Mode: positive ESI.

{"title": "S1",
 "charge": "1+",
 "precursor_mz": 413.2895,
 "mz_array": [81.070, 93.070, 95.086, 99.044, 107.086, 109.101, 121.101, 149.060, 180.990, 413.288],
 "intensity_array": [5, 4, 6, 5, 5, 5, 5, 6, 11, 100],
 "assignment": ["C6H9+", "C7H9+", "C7H11+", "C5H7O2+", "C8H11+", "C8H13+", "C9H13+", "C9H9O2+", "", "C23H41O6+ precursor"]}
ID: Best ion formula, uncertain: C23H41O6+. A better scan would help confirm this. Estimated probability 0.72. RT 3.6 min.

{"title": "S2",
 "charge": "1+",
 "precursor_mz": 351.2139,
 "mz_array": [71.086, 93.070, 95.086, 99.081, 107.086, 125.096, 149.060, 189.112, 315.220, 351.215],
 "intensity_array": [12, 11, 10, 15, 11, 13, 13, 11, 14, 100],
 "assignment": ["C5H11+", "C7H9+", "C7H11+", "C6H11O+", "C8H11+", "C8H13O+", "C9H9O2+", "C9H17O4+ (C11H14O lost)", "", "C20H31O5+ precursor"]}
ID: Best ion formula, uncertain: C20H31O5+. A better scan would help confirm this. Estimated probability 0.85. RT 3.6 min.

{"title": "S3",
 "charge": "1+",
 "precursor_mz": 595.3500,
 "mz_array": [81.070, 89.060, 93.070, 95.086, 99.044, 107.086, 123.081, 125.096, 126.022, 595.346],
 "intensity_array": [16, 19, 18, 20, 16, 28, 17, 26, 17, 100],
 "assignment": ["C6H9+", "C4H9O2+", "C7H9+", "C7H11+", "C5H7O2+", "C8H11+", "C8H11O+", "C8H13O+", "", "C32H51O10+ precursor"]}
ID: Best ion formula, uncertain: C32H51O10+. A better scan would help confirm this. Estimated probability 0.70. RT 3.6 min.

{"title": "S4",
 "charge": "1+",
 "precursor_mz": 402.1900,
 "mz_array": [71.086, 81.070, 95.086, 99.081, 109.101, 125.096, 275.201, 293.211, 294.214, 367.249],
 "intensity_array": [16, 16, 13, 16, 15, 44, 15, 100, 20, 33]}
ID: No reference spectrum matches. No confident formula. By mass alone: 109.101 C8H13+, 95.086 C7H11+, 81.070 C6H9+, 71.086 C5H11+. RT 3.6 min.

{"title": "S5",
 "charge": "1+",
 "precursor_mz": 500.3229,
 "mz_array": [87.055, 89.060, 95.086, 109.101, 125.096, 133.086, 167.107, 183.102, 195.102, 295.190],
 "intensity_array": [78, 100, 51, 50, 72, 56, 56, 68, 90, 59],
 "assignment": ["", "C4H9O2+", "C7H11+", "C8H13+", "C8H13O+", "C6H13O3+", "C10H15O2+", "C10H15O3+", "C11H15O3+", "C17H27O4+"]}
ID: Best ion formula, uncertain: C26H46NO8+. Another ion of the same compound would help confirm this. Estimated probability 0.72. RT 3.7 min.

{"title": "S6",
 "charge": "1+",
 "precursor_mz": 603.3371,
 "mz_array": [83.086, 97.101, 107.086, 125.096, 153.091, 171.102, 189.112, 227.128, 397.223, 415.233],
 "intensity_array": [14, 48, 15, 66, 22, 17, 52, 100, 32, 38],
 "assignment": ["C6H11+", "C7H13+", "C8H11+", "C8H13O+", "C9H13O2+", "C9H15O3+", "C9H17O4+", "C12H19O4+", "C21H33O7+", "C21H35O8+ (C9H16O4 lost)"]}
ID: Best ion formula, uncertain: C30H51O12+. RT 3.7 min.

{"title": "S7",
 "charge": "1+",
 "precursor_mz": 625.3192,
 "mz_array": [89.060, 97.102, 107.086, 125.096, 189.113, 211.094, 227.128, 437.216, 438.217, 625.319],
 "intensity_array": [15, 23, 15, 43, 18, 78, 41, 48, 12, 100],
 "assignment": ["C4H9O2+", "C7H13+", "C8H11+", "C8H13O+", "C9H17O4+", "C9H16NaO4+", "C12H19O4+", "", "", "C30H50NaO12+ precursor"]}
ID: Best ion formula, uncertain: C30H50NaO12+. RT 3.7 min.

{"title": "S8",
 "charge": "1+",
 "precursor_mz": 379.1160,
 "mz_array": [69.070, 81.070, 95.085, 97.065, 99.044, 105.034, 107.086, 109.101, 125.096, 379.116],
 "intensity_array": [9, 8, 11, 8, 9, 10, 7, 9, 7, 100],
 "assignment": ["C5H9+", "C6H9+", "C7H11+", "C6H9O+", "C5H7O2+", "C7H5O+", "C8H11+", "C8H13+", "C8H13O+", "C20H20NaO6+ precursor"]}
ID: Ion C20H20NaO6+, likely [M+Na]+ of C20H20O6; structure open. A better scan would help confirm this. Estimated probability 0.70. RT 3.7 min.
Possible structures for C20H20O6 [M+Na]+ (probability): Pluviatilol, COc1cc(C2OCC3C(c4ccc5c(c4)OCO5)OCC23)ccc1O, p=12%; none of these, p=88%

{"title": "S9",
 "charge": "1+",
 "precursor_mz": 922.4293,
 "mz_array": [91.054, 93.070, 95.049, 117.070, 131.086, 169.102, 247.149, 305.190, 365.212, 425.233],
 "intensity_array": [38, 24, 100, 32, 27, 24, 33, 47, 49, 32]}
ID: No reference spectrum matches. No confident formula. By mass alone: 169.102 C13H13+, 131.086 C10H11+, 117.070 C9H9+, 93.070 C7H9+, 91.054 C7H7+. Possible markers: 91.054 (benzyl or tropylium). RT 3.7 min.

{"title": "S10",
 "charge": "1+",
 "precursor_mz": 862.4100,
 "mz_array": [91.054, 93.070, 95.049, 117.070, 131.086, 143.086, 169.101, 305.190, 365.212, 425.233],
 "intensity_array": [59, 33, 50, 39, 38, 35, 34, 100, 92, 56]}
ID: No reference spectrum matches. No confident formula. By mass alone: 169.101 C13H13+, 143.086 C11H11+, 131.086 C10H11+, 117.070 C9H9+, 93.070 C7H9+, 91.054 C7H7+. Possible markers: 91.054 (benzyl or tropylium). RT 3.7 min.

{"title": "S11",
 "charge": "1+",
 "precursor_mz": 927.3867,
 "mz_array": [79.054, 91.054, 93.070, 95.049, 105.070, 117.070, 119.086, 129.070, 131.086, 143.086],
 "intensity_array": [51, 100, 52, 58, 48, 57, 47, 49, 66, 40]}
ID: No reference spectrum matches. No confident formula. By mass alone: 143.086 C11H11+, 131.086 C10H11+, 129.070 C10H9+, 119.086 C9H11+, 117.070 C9H9+, 105.070 C8H9+, 93.070 C7H9+, 91.054 C7H7+, 79.054 C6H7+. Possible markers: 91.054 (benzyl or tropylium). RT 3.7 min.

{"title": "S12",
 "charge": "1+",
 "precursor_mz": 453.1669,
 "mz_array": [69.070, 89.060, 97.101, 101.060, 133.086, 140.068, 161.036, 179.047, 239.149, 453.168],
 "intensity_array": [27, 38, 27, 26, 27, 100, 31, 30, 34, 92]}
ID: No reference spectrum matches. No confident formula. By mass alone: 97.101 C7H13+, 89.060 C4H9O2+, 69.070 C5H9+. Possible markers: 89.060 (polyethylene glycol unit). RT 3.7 min.

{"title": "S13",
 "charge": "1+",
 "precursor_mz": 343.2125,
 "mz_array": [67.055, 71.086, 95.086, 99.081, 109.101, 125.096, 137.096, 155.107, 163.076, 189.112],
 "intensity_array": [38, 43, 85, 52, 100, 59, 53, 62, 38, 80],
 "assignment": ["C5H7+", "C5H11+", "C7H11+", "C6H11O+", "C8H13+", "C8H13O+", "C9H13O+", "C9H15O2+ (C9H16O4 lost)", "C10H11O2+ (C8H20O4 lost)", "C9H17O4+ (C9H14O2 lost)"]}
ID: Ion C18H31O6+, likely [M+H]+ of C18H30O6; structure open. Estimated probability 0.87. RT 3.7 min.

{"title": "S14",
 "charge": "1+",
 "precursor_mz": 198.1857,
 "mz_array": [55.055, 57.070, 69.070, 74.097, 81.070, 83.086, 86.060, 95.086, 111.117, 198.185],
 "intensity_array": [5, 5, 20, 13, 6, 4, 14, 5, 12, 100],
 "assignment": ["C4H7+ (C8H17NO lost)", "C4H9+ (C8H15NO lost)", "C5H9+ (C7H15NO lost)", "C4H12N+ (C8H12O lost)", "C6H9+ (C6H15NO lost)", "C6H11+ (C6H13NO lost)", "C4H8NO+ (C8H16 lost)", "C7H11+ (C5H13NO lost)", "C8H15+ (C4H9NO lost)", "C12H24NO+ precursor"]}
ID: Ion C12H24NO+, likely [M+H]+ of C12H23NO; structure open. Estimated probability 0.86. RT 3.7 min.

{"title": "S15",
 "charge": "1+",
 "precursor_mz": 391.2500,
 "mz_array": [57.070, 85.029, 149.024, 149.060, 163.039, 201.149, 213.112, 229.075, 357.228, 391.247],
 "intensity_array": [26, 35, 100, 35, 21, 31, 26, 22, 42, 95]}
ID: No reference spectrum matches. No confident formula. By mass alone: 85.029 C4H5O2+, 57.070 C4H9+. RT 3.7 min.

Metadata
Organism: Homo sapiens
Acquired on: Q Exactive
Study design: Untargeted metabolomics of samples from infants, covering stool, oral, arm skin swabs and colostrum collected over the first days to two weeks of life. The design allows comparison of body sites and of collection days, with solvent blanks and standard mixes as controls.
Material: feces
Time: day 7
Extract: ethanol-water (9:1)
Method: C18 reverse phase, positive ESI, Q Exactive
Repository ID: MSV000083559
